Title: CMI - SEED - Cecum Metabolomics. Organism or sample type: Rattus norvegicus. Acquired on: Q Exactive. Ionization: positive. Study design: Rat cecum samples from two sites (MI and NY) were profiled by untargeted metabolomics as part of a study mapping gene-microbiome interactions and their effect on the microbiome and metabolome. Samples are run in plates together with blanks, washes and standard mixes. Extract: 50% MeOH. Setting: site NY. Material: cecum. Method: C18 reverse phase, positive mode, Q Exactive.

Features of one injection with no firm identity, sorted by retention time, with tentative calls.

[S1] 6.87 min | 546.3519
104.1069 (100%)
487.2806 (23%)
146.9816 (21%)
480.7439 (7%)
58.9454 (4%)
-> C26H54NNaO7P+; most likely C26H54NO7P as [M+Na]+. No structure assigned. Class: Glycerophospholipids.
Peaks: 104.1069 C5H14NO+; 146.9816 C2H5NaO4P+; 487.2806 C23H45NaO7P+ loss of C3H9N

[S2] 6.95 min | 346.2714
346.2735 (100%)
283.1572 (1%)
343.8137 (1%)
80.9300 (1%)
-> Ion formula C20H37NNaO2+; adduct and structure open. Another ion of the same compound would help confirm this.

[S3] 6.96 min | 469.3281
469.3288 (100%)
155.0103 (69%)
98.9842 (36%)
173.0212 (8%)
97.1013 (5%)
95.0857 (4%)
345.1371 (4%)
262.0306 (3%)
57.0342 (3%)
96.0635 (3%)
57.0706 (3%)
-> Ion formula probably C23H50O7P+.
Peaks: 57.0342 C3H5O+; 57.0706 C4H9+; 95.0857 C7H11+; 97.1013 C7H13+; 98.9842 H4O4P+; 155.0103 C3H8O5P+; 173.0212 C3H10O6P+; 469.3288 precursor

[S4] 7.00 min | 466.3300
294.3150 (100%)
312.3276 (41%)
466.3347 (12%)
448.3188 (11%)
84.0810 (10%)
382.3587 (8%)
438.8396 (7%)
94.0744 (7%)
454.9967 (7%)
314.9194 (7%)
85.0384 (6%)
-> C23H49NO6P+; most likely C23H48NO6P as [M+H]+. No structure assigned. This scan alone may not settle the call.
Peaks: 84.0810 C5H10N+; 294.3150 C20H40N+ loss of C3H9O6P; 448.3188 C23H47NO5P+ loss of H2O
Structure candidates for C23H48NO6P [M+H]+, most likely first: CCCCCCCCC=CCCCCCCCCNCCOP(=O)(O)OCC(O)CO (in silico) (0.07); not listed (0.93)

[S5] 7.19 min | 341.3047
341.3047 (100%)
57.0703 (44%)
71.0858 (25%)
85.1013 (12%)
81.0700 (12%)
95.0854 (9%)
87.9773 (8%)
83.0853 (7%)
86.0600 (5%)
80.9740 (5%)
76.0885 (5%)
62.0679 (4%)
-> Probably MG 18:0, C21H42O4, as [M+H-H2O]+.
Peaks: 57.0703 C4H9+; 71.0858 C5H11+; 81.0700 C6H9+; 83.0853 C6H11+; 85.1013 C6H13+; 95.0854 C7H11+; 341.3047 precursor

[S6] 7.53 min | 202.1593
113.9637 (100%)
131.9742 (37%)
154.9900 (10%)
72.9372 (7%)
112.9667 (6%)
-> Reads as inorganic or metal-containing ion.

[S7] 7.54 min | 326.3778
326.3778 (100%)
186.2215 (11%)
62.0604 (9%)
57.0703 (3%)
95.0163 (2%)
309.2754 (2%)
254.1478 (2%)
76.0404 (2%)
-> [M]+ of C22H48N; a weak lead is Didecyl-dimethylammonium, CCCCCCCCCC[N+](C)(C)CCCCCCCCCC or something close to it.

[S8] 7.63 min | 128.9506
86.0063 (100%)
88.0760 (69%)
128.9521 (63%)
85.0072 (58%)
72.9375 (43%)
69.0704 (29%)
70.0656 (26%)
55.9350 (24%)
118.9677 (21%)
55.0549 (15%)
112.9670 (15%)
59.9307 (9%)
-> Likely iron adduct ion: FeC2H3NO2+. This scan alone may not settle the call.

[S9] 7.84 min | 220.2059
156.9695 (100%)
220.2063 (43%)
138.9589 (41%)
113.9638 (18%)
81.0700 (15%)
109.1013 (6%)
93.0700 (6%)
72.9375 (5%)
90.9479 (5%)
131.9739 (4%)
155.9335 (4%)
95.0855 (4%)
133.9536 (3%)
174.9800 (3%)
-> Reads as inorganic or metal-containing ion.

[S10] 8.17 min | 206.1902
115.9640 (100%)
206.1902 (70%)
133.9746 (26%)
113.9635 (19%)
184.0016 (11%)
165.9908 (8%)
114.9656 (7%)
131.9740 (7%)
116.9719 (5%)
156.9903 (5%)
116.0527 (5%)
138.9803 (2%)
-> Ion formula probably C14H24N+. Another ion of the same compound would help confirm this. Some main peaks are unassigned, so the spectrum may be mixed.

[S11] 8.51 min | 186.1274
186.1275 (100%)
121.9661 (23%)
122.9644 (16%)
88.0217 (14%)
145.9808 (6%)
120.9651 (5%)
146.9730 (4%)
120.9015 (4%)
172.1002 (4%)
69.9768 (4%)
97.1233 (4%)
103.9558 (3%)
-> Reads as inorganic or metal-containing ion. This scan alone may not settle the call.

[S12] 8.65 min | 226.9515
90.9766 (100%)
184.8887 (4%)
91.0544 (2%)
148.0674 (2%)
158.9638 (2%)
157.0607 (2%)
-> Reads as inorganic or metal-containing ion.

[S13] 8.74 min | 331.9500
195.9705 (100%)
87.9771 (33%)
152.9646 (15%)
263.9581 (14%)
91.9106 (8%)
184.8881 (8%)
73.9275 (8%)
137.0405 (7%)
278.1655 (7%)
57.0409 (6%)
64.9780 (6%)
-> Reads as inorganic or metal-containing ion.

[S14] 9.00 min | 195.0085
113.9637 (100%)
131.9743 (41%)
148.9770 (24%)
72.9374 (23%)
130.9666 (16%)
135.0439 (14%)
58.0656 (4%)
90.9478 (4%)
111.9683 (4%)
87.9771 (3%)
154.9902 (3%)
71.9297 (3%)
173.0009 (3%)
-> Reads as inorganic or metal-containing ion.

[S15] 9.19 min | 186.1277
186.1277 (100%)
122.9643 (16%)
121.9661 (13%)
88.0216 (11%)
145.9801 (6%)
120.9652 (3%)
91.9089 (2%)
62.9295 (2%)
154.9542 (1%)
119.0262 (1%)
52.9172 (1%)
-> Ion formula probably C13H16N+. Possibly formed in the source.

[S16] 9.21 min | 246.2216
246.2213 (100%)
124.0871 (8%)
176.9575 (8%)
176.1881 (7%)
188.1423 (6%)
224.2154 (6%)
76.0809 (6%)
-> Ion formula C17H28N+; adduct and structure open. This scan alone may not settle the call.

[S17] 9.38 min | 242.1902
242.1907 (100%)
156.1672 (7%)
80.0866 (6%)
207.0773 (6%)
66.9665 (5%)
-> Ion formula probably C17H24N+.

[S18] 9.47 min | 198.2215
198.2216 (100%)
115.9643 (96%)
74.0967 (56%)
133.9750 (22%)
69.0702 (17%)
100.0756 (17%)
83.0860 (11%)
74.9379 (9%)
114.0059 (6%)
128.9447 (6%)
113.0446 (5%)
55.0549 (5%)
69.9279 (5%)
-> C13H28N+; most likely C13H27N as [M+H]+. No structure assigned.

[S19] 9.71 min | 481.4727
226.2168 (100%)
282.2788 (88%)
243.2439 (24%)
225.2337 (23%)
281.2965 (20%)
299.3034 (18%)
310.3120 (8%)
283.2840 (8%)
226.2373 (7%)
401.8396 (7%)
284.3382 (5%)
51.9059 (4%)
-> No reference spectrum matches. Formula candidates: C30H61N2O2+ 0.59. If right, neutral C30H60N2O2, [M+H]+. Assuming C30H61N2O2+: fragment formulas: 282.2788 C18H36NO+, 243.2439 C14H31N2O+, 226.2168 C14H28NO+.

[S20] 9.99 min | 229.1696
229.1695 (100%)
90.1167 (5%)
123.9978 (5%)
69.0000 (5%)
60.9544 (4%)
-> Ion formula probably C15H21N2+. This scan alone may not settle the call.

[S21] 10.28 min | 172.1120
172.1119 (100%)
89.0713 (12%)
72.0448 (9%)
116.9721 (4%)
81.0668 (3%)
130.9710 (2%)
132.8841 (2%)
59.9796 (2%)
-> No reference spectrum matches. No formula scored well.

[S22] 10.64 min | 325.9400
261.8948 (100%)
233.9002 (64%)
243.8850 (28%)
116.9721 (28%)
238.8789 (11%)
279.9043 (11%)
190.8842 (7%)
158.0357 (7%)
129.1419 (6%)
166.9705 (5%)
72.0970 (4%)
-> Reads as inorganic or metal-containing ion.

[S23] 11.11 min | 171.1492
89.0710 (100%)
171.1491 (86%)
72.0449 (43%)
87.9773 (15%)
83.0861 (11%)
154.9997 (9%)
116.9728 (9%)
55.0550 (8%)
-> C9H19N2O+; most likely C9H18N2O as [M+H]+. No structure assigned.
Peaks: 55.0550 C4H7+ loss of C5H12N2O; 72.0449 C3H6NO+ loss of C6H13N; 83.0861 C6H11+ loss of C3H8N2O; 89.0710 C3H9N2O+ loss of C6H10; 171.1491 precursor
Structure candidates for C9H18N2O [M+H]+, most likely first: 3-Cyclohexyl-1,1-dimethylurea, CN(C)C(=O)NC1CCCCC1 (0.27); not listed (0.73)

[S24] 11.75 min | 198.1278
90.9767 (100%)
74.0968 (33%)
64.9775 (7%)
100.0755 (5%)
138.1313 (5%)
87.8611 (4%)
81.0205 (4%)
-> Ion formula C14H16N+; adduct and structure open. This scan alone may not settle the call. Some main peaks are unassigned, so the spectrum may be mixed.

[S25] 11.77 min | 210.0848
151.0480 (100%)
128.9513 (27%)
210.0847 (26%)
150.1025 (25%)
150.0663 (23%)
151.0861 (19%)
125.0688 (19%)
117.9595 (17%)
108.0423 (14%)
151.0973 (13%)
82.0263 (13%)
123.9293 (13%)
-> Ion formula probably C7H13N3NaO3+.
Peaks: 82.0263 C2H5NNaO+ loss of C5H8N2O2; 108.0423 C4H7NNaO+ loss of C3H6N2O2; 125.0688 C4H10N2NaO+ loss of C3H3NO2; 150.0663 C7H8N3O+ loss of H5NaO2; 151.0480 C5H8N2NaO2+ loss of C2H5NO; 210.0847 precursor

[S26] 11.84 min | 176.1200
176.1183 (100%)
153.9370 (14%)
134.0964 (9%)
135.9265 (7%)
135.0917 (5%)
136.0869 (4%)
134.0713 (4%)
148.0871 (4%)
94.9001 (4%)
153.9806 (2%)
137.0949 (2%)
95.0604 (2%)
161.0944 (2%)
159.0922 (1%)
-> Ion formula C10H14N3+; adduct and structure open.
Peaks: 95.0604 C5H7N2+ loss of C5H7N; 134.0713 C7H8N3+ loss of C3H6; 134.0964 C9H12N+ loss of CH2N2; 135.0917 C8H11N2+ loss of C2H3N; 136.0869 C7H10N3+ loss of C3H4; 137.0949 C7H11N3+•; 148.0871 C8H10N3+ loss of C2H4; 159.0922 C10H11N2+ loss of NH3; 161.0944 C9H11N3+•; 176.1183 precursor

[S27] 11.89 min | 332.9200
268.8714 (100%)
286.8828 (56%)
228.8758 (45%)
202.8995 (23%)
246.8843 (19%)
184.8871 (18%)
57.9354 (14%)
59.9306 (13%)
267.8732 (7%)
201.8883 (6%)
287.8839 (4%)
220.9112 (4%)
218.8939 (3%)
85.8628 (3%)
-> Reads as inorganic or metal-containing ion.

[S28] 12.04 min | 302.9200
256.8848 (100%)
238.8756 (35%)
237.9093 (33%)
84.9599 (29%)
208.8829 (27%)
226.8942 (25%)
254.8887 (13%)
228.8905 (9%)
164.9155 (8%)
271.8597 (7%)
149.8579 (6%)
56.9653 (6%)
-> Reads as inorganic or metal-containing ion.

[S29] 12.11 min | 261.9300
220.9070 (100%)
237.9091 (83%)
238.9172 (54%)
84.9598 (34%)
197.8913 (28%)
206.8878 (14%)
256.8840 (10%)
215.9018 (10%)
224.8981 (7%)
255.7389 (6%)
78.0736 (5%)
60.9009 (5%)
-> Reads as inorganic or metal-containing ion.
